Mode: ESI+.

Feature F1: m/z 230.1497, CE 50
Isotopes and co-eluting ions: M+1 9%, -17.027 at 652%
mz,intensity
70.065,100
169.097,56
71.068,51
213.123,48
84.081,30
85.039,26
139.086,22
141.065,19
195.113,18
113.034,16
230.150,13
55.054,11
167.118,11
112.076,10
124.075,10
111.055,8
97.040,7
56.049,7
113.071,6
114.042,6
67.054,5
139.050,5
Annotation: Tentative composition C10H20N3O3+. Confidence 0.52. Retention time: 7.8 min.
Peaks:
55.054 C4H7+ (loss of C6H13N3O3)
56.049 C3H6N+ (loss of C7H14N2O3)
67.054 C5H7+ (loss of C5H13N3O3)
70.065 C4H8N+ (loss of C6H12N2O3)
84.081 C5H10N+ (loss of C5H10N2O3)
85.039 C3H5N2O+ (loss of C7H15NO2)
97.040 C4H5N2O+ (loss of C6H15NO2)
111.055 C5H7N2O+ (loss of C5H13NO2)
112.076 C6H10NO+ (loss of C4H10N2O2)
113.034 C4H5N2O2+ (loss of C6H15NO)
113.071 C5H9N2O+ (loss of C5H11NO2)
124.075 C7H10NO+ (loss of C3H10N2O2)
139.086 C7H11N2O+ (loss of C3H9NO2)
141.065 C6H9N2O2+ (loss of C4H11NO)
167.118 C9H15N2O+ (loss of CH5NO2)
169.097 C8H13N2O2+ (loss of C2H7NO)
195.113 C10H15N2O2+ (loss of H2O + NH3)
213.123 C10H17N2O3+ (loss of NH3)
230.150 precursor

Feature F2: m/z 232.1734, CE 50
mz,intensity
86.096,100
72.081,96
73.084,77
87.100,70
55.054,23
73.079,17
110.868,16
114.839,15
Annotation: [M+H]+ of C11H22N2O3; a weak lead is ValylIsoleucine, CCC(C)C(NC(=O)C(N)C(C)C)C(=O)O or something close to it. Class: Carboxylic acids and derivatives. The selected precursor is its M+1 isotope peak. Confidence 0.51. Retention time: 7.8 min.

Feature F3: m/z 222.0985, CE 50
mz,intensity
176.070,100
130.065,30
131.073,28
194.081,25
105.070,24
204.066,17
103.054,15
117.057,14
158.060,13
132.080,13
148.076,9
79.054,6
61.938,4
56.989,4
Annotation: The ion is C8H17N2O3S+. The selected precursor is its M+1 isotope peak. The spectrum may be mixed. Retention time: 7.8 min.

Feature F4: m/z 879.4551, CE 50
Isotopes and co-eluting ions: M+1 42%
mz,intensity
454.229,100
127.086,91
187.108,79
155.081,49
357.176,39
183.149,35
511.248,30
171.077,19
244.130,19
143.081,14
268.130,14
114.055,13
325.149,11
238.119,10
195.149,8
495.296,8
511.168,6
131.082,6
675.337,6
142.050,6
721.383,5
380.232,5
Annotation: Tentative composition C39H63N10O13+. Confidence 0.68. Retention time: 8.0 min.
Peaks:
114.055 C5H8NO2+
127.086 C6H11N2O+
131.082 C5H11N2O2+
142.050 C6H8NO3+
143.081 C6H11N2O2+
155.081 C7H11N2O2+
171.077 C7H11N2O3+
183.149 C10H19N2O+
187.108 C8H15N2O3+
195.149 C11H19N2O+
238.119 C11H16N3O3+
268.130 C13H14N7+
325.149 C13H25O9+
380.232 C23H30N3O2+
511.248 C21H39N2O12+
721.383 C28H53N10O12+ (loss of C11H10O)

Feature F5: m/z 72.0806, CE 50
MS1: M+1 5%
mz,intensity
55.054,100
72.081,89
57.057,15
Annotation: The ion is C4H10N+. Possibly formed in the source. Confidence 1.00. Retention time: 7.9 min.
Peaks:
55.054 C4H7+ (loss of NH3)
72.081 precursor

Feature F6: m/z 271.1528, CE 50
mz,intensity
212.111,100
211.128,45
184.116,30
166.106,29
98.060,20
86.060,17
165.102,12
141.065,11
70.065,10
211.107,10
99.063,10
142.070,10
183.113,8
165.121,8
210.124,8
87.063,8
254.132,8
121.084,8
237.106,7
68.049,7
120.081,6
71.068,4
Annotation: Small ions: 165.102 C9H13N2O+, 120.081 C8H10N+, 98.060 C5H8NO+, 86.060 C4H8NO+, 70.065 C4H8N+, 68.049 C4H6N+. The spectrum may be mixed. Retention time: 7.9 min.

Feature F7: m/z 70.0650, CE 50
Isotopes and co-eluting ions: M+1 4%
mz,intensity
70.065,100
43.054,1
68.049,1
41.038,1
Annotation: The ion is C4H8N+. Possibly formed in the source. Confidence 0.99. Retention time: 7.9 min.
Peaks:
41.038 C3H5+ (loss of CH3N)
43.054 C3H7+ (loss of HCN)
70.065 precursor

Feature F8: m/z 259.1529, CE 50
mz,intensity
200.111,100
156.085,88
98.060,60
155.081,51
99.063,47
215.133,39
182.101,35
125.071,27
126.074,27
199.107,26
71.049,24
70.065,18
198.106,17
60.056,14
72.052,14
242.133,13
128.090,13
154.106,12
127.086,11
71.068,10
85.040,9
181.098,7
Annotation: Small ions: 125.071 C6H9N2O+, 98.060 C5H8NO+, 85.040 C3H5N2O+, 71.049 C4H7O+, 70.065 C4H8N+. Often a marker: 70.065 (proline immonium); isomers are possible. The spectrum may be mixed. Retention time: 7.8 min.

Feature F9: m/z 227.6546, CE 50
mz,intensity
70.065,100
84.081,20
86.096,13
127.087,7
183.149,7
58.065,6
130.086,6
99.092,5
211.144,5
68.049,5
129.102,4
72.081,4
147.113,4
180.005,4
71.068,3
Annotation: Unknown. Retention time: 7.9 min.

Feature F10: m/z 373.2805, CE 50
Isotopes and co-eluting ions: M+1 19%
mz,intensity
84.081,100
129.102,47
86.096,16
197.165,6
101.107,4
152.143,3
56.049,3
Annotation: [M+H]+ of C18H36N4O4; a weak lead is Leu-Lys-Leu, CC(C)CC(N)C(=O)NC(CCCCN)C(=O)NC(CC(C)C)C(=O)O or something close to it. Class: Polypeptides. Confidence 0.53. Retention time: 7.9 min.
Peaks:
84.081 C5H10N+
86.096 C5H12N+
129.102 C6H13N2O+
197.165 C11H21N2O+ (loss of C7H16N2O3)

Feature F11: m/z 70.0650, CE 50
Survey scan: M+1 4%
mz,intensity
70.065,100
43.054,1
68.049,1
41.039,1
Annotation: The ion is C4H8N+. Possibly formed in the source. Confidence 0.99. Retention time: 7.9 min.
Peaks:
41.039 C3H5+ (loss of CH3N)
43.054 C3H7+ (loss of HCN)
70.065 precursor

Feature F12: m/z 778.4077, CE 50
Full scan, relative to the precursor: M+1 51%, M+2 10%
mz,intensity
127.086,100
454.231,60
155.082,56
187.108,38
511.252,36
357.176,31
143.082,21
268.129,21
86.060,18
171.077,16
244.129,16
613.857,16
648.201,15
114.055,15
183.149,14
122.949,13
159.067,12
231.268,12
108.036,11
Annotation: Small ions: 171.077 C7H11N2O3+, 155.082 C7H11N2O2+, 143.082 C6H11N2O2+, 127.086 C6H11N2O+, 114.055 C5H8NO2+, 86.060 C4H8NO+. Retention time: 7.9 min.

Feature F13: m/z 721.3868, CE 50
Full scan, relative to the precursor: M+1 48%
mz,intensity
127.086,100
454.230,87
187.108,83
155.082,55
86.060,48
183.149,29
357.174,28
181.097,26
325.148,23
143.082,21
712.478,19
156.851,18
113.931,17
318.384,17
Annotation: Likely formula C33H52N8O10 ([M+H]+, ion C33H53N8O10+). Confidence 0.75. Retention time: 7.8 min.
Ranked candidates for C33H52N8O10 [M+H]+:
CC(C)CC(NC(=O)C1CCCN1)C(=O)NCC(=O)N1CCCC1C(=O)N1CC(O)CC1C(=O)NCC(=O)N1CCCC1C(=O)NC(C)C(=O)O (in silico) (0.12)
CCC(C)C(NC(=O)C1CCCN1)C(=O)NCC(=O)N1CCCC1C(=O)N1CC(O)CC1C(=O)NCC(=O)N1CCCC1C(=O)NC(C)C(=O)O (in silico) (0.03)
none of these (0.85)
Peaks:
86.060 C4H8NO+
127.086 C6H11N2O+
143.082 C6H11N2O2+
155.082 C7H11N2O2+
181.097 C9H13N2O2+
183.149 C10H19N2O+
187.108 C8H15N2O3+
454.230 C20H32N5O7+

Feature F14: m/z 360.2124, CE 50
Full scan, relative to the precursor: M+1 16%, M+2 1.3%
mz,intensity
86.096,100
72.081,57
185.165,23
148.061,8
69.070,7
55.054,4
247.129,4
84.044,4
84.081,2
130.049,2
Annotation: [M+H]+ of C16H29N3O6; a weak lead is Ile-Val-Glu, CCC(C)C(N)C(=O)NC(C(=O)NC(CCC(=O)O)C(=O)O)C(C)C or something close to it. Confidence 0.52. Retention time: 7.9 min.
Ranked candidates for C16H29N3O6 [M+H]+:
Ile-Val-Glu, CCC(C)C(N)C(=O)NC(C(=O)NC(CCC(=O)O)C(=O)O)C(C)C (0.30)
Leu-Val-Glu, CC(C)CC(N)C(=O)NC(C(=O)NC(CCC(=O)O)C(=O)O)C(C)C (0.06)
Val-Ile-Glu, CCC(C)C(NC(=O)C(N)C(C)C)C(=O)NC(CCC(=O)O)C(=O)O (0.04)
none of these (0.60)
Peaks:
55.054 C4H7+
69.070 C5H9+
72.081 C4H10N+
86.096 C5H12N+
148.061 C5H10NO4+
185.165 C10H21N2O+ (loss of C6H9NO5)
247.129 C10H19N2O5+ (loss of C6H11NO)

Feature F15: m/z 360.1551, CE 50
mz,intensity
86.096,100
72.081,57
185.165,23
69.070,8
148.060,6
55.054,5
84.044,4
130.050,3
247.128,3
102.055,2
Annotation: Formula candidates: C18H22N3O5+ (97% of fragment height). If right, neutral C18H21N3O5, [M+H]+. Under C18H22N3O5+: peaks explained: 148.060 C5H10NO4+, 86.096 C5H12N+, 72.081 C4H10N+, 69.070 C5H9+, 55.054 C4H7+. The spectrum may be mixed. Retention time: 7.9 min.

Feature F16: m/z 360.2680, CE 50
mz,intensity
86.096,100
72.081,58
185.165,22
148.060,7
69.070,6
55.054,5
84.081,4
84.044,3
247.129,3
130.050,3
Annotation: Tentative composition C17H35N4O4+. The selected precursor is its M+1 isotope peak. Confidence 0.82. The spectrum may be mixed. Retention time: 7.9 min.

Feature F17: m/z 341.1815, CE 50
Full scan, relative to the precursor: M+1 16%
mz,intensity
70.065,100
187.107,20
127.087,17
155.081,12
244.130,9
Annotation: [M+H]+ of C15H24N4O5; probably CC(NC(=O)C1CCCN1C(=O)CNC(=O)C1CCCN1)C(=O)O or a near isomer. Confidence 0.76. Retention time: 7.8 min.
Ranked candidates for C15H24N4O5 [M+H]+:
CC(NC(=O)C1CCCN1C(=O)CNC(=O)C1CCCN1)C(=O)O (0.76)
none of these (0.24)
Peaks:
70.065 C4H8N+
127.087 C6H11N2O+
155.081 C7H11N2O2+ (loss of C8H14N2O3)
187.107 C8H15N2O3+ (loss of C7H10N2O2)
244.130 C10H18N3O4+ (loss of C5H7NO)

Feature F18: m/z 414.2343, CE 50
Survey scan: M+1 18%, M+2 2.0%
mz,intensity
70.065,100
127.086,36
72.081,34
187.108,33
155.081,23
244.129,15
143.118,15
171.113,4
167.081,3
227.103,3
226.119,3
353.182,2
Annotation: [M+H]+ of C18H31N5O6; a weak lead is CC(N)C(=O)NC(C(=O)NCC(=O)N1CCCC1C(=O)NC(C)C(=O)O)C(C)C or something close to it. Confidence 0.51. Retention time: 7.8 min.
Ranked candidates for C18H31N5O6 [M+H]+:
CC(N)C(=O)NC(C(=O)NCC(=O)N1CCCC1C(=O)NC(C)C(=O)O)C(C)C (0.39)
CC(NC(=O)C1CCCN1C(=O)CNC(=O)C(C)NC(=O)C(N)C(C)C)C(=O)O (in silico) (0.03)
none of these (0.58)
Peaks:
70.065 C4H8N+
72.081 C4H10N+
127.086 C6H11N2O+
143.118 C7H15N2O+
155.081 C7H11N2O2+
171.113 C8H15N2O2+
187.108 C8H15N2O3+
244.129 C10H18N3O4+ (loss of C8H14N2O2)

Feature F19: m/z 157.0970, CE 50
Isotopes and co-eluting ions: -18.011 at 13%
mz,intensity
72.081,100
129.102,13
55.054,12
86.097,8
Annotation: Likely formula C7H12N2O2 ([M+H]+, ion C7H13N2O2+). Confidence 0.90. Retention time: 7.8 min.
Peaks:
55.054 C4H7+ (loss of C3H6N2O2)
72.081 C4H10N+ (loss of C3H3NO2)
86.097 C5H12N+ (loss of C2HNO2)
129.102 C6H13N2O+ (loss of CO)

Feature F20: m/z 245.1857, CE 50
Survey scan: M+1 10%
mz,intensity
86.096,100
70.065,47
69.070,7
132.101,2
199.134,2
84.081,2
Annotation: [M+H]+ of C12H24N2O3; a weak lead is H-Leu-Ile-OH, CCC(C)C(NC(=O)C(N)CC(C)C)C(=O)O or something close to it. Confidence 0.58. Retention time: 7.9 min.
Peaks:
69.070 C5H9+ (loss of C7H16N2O3)
70.065 C4H8N+ (loss of C8H17NO3)
86.096 C5H12N+ (loss of C7H13NO3)

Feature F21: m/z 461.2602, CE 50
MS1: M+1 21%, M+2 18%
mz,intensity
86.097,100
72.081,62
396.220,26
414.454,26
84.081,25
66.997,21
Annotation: Likely formula C20H36N4O8 ([M+H]+, ion C20H37N4O8+). Class: Polypeptides. A better scan would help confirm this. Confidence 0.93. Retention time: 7.9 min.
Peaks:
72.081 C4H10N+
84.081 C5H10N+
86.097 C5H12N+

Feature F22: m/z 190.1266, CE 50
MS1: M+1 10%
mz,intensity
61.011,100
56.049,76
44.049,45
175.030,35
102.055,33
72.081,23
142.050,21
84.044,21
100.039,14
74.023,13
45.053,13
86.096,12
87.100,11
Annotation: The ion is C8H17N2O3+. The selected precursor is its M+1 isotope peak. Confidence 0.94. Retention time: 7.9 min.

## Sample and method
Source: Escherichia coli
MS platform: Thermo Orbitrap Exploris 240
Strain: clinical isolate
Material: culture supernatant
Time: 4 h
Treatment: untreated growth control
Study: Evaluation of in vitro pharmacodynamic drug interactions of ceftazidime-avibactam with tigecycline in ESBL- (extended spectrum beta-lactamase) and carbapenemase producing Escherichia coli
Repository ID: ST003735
